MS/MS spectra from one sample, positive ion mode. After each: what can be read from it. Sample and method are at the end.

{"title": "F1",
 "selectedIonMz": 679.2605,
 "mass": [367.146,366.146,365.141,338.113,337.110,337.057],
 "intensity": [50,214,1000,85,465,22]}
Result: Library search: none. Tentative formulas, best first: C33H43O15+ 0.41. Eluted at 527 s.

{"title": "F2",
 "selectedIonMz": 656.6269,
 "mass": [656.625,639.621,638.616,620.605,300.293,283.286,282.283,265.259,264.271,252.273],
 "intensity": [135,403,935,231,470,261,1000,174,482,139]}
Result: Likely formula C40H81NO5 ([M+H]+, ion C40H82NO5+). Class: Sphingolipids. A better scan would help confirm this. Eluted at 563 s.
Peaks:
656.625 = precursor
638.616 = C40H80NO4+ loss of H2O
620.605 = C40H78NO3+ loss of 2 H2O
300.293 = C18H38NO2+
282.283 = C18H36NO+
264.271 = C18H34N+

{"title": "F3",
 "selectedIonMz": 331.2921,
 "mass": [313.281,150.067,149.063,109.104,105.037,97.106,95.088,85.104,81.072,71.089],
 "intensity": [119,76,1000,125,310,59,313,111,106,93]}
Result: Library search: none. Formula: undetermined. Mass differences fit H2O to 313.281. Low-mass fragments fit 95.088 C7H11+. Eluted at 473 s.

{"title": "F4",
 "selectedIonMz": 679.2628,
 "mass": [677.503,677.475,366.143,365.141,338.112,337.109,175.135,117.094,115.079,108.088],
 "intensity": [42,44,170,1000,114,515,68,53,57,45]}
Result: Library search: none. Formula: undetermined. Eluted at 541 s.

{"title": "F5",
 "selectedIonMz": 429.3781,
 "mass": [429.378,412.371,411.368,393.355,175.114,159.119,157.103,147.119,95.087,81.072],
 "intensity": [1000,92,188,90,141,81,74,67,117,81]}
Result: [M+H]+ of C29H48O2; a weak lead is CCC(CCC(C)C1CCC2C3C(=O)C=C4CC(O)CCC4(C)C3CCC12C)C(C)C or something close to it. Class: Steroids and steroid derivatives. Eluted at 567 s.
Structure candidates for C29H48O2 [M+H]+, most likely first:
0.24 CCC(CCC(C)C1CCC2C3C(=O)C=C4CC(O)CCC4(C)C3CCC12C)C(C)C
0.10 6alpha-hydroxystigmast-4-en-3-one, CCC(CCC(C)C1CCC2C3CC(O)C4=CC(=O)CCC4(C)C3CCC12C)C(C)C
0.05 CCC(CCC(C)C1CCC2C3C(C=O)=C4CC(O)CCC4(C)C3CCC12C)C(C)C
0.61 not listed
Peaks:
429.378 = precursor
411.368 = C29H47O+ loss of H2O
393.355 = C29H45+ loss of 2 H2O
175.114 = C12H15O+
159.119 = C12H15+
157.103 = C12H13+
147.119 = C11H15+
95.087 = C7H11+
81.072 = C6H9+

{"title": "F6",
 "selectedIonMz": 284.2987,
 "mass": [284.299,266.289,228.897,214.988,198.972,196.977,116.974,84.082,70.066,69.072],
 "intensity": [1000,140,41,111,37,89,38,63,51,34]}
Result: Likely formula C18H37NO ([M+H]+, ion C18H38NO+). Eluted at 556 s.

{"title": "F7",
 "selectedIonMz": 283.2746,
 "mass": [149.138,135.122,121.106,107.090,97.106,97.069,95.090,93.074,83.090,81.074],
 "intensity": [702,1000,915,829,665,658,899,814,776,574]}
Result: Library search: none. Formula: undetermined. Eluted at 432 s.

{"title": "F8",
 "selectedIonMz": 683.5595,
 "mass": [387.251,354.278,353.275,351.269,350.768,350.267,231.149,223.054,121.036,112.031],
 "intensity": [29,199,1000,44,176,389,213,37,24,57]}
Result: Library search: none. Tentative formulas, best first: C39H75N2O7+ 0.11. Eluted at 473 s.

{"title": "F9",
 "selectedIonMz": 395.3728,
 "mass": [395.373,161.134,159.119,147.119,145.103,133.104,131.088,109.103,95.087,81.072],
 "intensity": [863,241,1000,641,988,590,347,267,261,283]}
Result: Ion formula probably C29H47+. Class: Steroids and steroid derivatives. A better scan would help confirm this. Eluted at 555 s.
Structure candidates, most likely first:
0.13 Ikshusterol, CCC(CCC(C)C1CCC2C3C(O)C=C4CC(O)CCC4(C)C3CCC12C)C(C)C as [M+H-2H2O]+
0.03 Stigmast-4-ene-3,6-diol, CCC(CCC(C)C1CCC2C3CC(O)C4=CC(O)CCC4(C)C3CCC12C)C(C)C as [M+H-2H2O]+
0.03 CCC(CCC(C)C1CCC2C3C=CC4=CC=CCC4(C)C3CCC12C)C(C)C as [M+H]+
0.81 not listed
Peaks:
395.373 = precursor
161.134 = C12H17+
159.119 = C12H15+
147.119 = C11H15+
145.103 = C11H13+
131.088 = C10H11+
109.103 = C8H13+
95.087 = C7H11+
81.072 = C6H9+

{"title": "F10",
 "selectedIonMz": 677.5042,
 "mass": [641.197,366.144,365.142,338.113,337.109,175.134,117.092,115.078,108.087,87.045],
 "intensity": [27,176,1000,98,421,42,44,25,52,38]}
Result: Ion formula probably C37H70N2NaO7+. A better scan would help confirm this. Eluted at 545 s.

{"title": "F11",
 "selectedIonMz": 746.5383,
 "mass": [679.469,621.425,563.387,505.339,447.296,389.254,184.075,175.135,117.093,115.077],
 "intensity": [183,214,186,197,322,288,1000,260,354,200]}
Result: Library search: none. Tentative formulas, best first: C40H76NO11+ 0.11. Eluted at 568 s.

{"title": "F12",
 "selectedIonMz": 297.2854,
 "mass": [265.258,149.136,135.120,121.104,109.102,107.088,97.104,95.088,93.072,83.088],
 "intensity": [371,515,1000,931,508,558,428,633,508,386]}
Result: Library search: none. Formula: undetermined. Mass differences fit CH4O to 265.258. Low-mass fragments fit 95.088 C7H11+, 93.072 C7H9+. Eluted at 489 s.

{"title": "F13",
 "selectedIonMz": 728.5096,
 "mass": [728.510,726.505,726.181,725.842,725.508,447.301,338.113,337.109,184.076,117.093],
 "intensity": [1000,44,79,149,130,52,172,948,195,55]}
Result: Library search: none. Tentative formulas, best first: C43H70NO8+ 0.15. Low-mass fragments fit 117.093 C6H13O2+. Eluted at 556 s.

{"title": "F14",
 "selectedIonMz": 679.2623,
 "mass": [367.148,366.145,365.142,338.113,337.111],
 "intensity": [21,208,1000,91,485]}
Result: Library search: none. Tentative formulas, best first: C33H43O15+ 0.45. Eluted at 525 s.

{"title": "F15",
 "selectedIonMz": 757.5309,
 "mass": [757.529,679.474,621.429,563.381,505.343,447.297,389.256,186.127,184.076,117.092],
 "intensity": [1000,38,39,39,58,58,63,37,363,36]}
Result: Ion formula probably C42H75N2NaO6P+. This ion alone may not settle the call. Eluted at 566 s.
Peaks:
757.529 = precursor
117.092 = C6H13O2+

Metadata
Organism or sample type: Homo sapiens
Mass spectrometer: maXis
Preparation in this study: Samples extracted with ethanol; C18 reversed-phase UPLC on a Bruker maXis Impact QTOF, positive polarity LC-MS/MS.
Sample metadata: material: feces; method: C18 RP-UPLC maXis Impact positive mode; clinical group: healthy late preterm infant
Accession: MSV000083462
